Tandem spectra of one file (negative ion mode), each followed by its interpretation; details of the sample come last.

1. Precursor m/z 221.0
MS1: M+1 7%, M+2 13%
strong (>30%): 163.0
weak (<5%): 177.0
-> Best ion formula, uncertain: C8H5Cl2O3-. What was isolated is the M+2 isotope of that ion. Retention 24.2 min. Energy setting: 35.

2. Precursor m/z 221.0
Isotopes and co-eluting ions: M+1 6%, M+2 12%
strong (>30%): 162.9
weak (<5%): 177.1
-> The ion is C8H5Cl2O3-. What was isolated is the M+2 isotope of that ion. Retention 24.1 min. Energy setting: 35.

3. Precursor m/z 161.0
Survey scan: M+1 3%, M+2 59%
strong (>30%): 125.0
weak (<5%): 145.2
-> Best ion formula, uncertain: C6H3Cl2O-. May be an in-source fragment. Retention 24.2 min. Energy setting: 35.

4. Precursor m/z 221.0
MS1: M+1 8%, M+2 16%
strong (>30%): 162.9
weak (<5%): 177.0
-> Best ion formula, uncertain: C8H5Cl2O3-. What was isolated is the M+2 isotope of that ion. Retention 23.9 min. Energy setting: 35.

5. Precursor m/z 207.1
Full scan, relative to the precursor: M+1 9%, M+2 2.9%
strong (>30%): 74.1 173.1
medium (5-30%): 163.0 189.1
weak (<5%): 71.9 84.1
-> Best ion formula, uncertain: C10H11N2OS-. May be an in-source fragment. Retention 24.2 min. Energy setting: 35.

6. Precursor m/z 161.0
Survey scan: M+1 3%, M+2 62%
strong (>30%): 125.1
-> Best ion formula, uncertain: C6H3Cl2O-. May be an in-source fragment. Retention 24.2 min. Energy setting: 35.

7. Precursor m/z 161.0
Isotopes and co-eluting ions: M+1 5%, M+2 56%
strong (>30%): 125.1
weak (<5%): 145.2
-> The ion is C6H3Cl2O-. May be an in-source fragment. Retention 24.0 min. Energy setting: 35.

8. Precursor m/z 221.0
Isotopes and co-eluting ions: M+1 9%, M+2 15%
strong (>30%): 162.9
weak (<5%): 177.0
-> The ion is C8H5Cl2O3-. What was isolated is the M+2 isotope of that ion. Retention 24.0 min. Energy setting: 35.

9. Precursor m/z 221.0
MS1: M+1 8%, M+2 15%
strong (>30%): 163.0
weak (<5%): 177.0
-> Best ion formula, uncertain: C8H5Cl2O3-. What was isolated is the M+2 isotope of that ion. Retention 24.2 min. Energy setting: 35.

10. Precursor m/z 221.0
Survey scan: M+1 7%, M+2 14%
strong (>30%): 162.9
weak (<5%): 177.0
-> Tentatively 2,4-Dichlorophenoxyacetic acid, O=C(O)COc1ccc(Cl)cc1Cl (C8H6Cl2O3, [M-H]-). Likely class: Benzene and substituted derivatives. What was isolated is the M+2 isotope of that ion. Retention 24.0 min. Energy setting: 35.

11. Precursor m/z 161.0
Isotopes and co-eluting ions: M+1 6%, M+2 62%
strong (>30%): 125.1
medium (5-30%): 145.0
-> The ion is C6H3Cl2O-. May be an in-source fragment. Retention 24.0 min. Energy setting: 35.

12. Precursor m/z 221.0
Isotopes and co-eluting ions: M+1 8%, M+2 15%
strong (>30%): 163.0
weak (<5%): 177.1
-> The ion is C8H5Cl2O3-. What was isolated is the M+2 isotope of that ion. Retention 24.0 min. Energy setting: 35.

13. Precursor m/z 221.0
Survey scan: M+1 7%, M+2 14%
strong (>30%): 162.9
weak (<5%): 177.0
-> Best ion formula, uncertain: C8H5Cl2O3-. What was isolated is the M+2 isotope of that ion. Retention 24.1 min. Energy setting: 35.

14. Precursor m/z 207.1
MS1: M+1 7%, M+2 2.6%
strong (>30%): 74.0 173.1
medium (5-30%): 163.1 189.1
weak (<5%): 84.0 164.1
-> Best ion formula, uncertain: C10H11N2OS-. May be an in-source fragment. Retention 24.2 min. Energy setting: 35.

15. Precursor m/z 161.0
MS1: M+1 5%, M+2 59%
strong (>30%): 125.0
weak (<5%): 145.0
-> Likely inorganic or metal-containing ion. Retention 24.0 min. Energy setting: 35.

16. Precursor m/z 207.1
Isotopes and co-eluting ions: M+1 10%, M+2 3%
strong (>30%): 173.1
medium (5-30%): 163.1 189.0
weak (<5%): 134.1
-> Best ion formula, uncertain: C10H11N2OS-. May be an in-source fragment. Retention 24.2 min. Energy setting: 35.

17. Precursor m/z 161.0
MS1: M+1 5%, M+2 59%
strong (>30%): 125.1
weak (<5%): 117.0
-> Best ion formula, uncertain: C6H3Cl2O-. May be an in-source fragment. Retention 24.1 min. Energy setting: 35.

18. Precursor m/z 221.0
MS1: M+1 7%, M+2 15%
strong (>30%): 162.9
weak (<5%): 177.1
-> Tentatively 2,4-Dichlorophenoxyacetic acid, O=C(O)COc1ccc(Cl)cc1Cl (C8H6Cl2O3, [M-H]-). What was isolated is the M+2 isotope of that ion. Retention 24.2 min. Energy setting: 35.

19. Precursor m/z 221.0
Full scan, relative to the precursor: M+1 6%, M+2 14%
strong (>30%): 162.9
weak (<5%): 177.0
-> Best ion formula, uncertain: C8H5Cl2O3-. What was isolated is the M+2 isotope of that ion. Retention 24.0 min. Energy setting: 35.

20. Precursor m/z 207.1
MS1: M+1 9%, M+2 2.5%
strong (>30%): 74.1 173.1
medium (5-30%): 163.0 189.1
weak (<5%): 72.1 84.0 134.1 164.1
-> Best ion formula, uncertain: C10H11N2OS-. May be an in-source fragment. Retention 24.1 min. Energy setting: 35.

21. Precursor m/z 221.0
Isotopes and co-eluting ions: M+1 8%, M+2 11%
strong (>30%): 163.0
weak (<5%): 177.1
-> Best ion formula, uncertain: C8H5Cl2O3-. What was isolated is the M+2 isotope of that ion. Retention 23.9 min. Energy setting: 35.

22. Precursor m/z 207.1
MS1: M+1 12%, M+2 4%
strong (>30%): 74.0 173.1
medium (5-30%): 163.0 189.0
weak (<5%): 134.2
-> Best ion formula, uncertain: C10H11N2OS-. May be an in-source fragment. Retention 24.3 min. Energy setting: 35.

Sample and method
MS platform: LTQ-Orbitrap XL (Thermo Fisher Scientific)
Sample: blank or medium control
Study: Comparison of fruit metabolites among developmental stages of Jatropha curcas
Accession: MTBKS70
